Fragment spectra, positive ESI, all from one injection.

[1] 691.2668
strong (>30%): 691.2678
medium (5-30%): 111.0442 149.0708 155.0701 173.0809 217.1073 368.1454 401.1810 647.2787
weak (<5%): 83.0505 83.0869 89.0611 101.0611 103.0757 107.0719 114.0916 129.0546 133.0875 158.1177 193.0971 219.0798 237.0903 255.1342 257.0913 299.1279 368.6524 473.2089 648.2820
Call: Precursor loses CO2 to 647.2787. By mass alone: 89.0611 C4H9O2+, 83.0869 C6H11+. Often a marker: 89.0611 (polyethylene glycol unit); isomers are possible. No confident formula. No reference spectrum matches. Eluted at 4.8 min.

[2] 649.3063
strong (>30%): 155.0701
medium (5-30%): 83.0497 [C5H7O+] 111.0443 [C6H7O2+] 156.0735 173.0808 217.1069 [C10H17O5+] 649.3060 [C30H49O15+ precursor]
weak (<5%): 127.0754 [C7H11O2+] 218.1102 389.1803 605.2803
Call: Tentative composition C30H49O15+. Eluted at 4.8 min.
Ranked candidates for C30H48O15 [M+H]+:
O=C1CCCCC(=O)OCCOCCOC(=O)CCCCC(=O)OCCOCCOC(=O)CCCCC(=O)OCCOCCO1 (in silico), p=0.22
other, p=0.78

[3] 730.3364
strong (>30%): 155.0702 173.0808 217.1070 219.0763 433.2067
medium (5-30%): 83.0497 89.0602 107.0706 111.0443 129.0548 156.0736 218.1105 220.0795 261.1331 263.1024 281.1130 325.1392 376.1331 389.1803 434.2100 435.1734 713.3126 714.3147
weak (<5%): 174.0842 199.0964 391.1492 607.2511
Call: Precursor loses NH3 to 713.3126. By mass alone: 107.0706 C4H11O3+, 89.0602 C4H9O2+. No confident formula. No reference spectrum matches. Eluted at 4.9 min.

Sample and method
Species: Homo sapiens
Mass spectrometer: Q Exactive
Preparation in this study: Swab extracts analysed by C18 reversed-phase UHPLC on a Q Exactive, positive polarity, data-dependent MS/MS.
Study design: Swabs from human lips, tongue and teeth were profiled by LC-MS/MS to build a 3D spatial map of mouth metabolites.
Sample metadata: material: mouth swab; method: C18 RP-UHPLC, Q Exactive, positive mode
Dataset: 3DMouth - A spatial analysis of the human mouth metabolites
Tags: Human, Swab, Mouth, Teeth
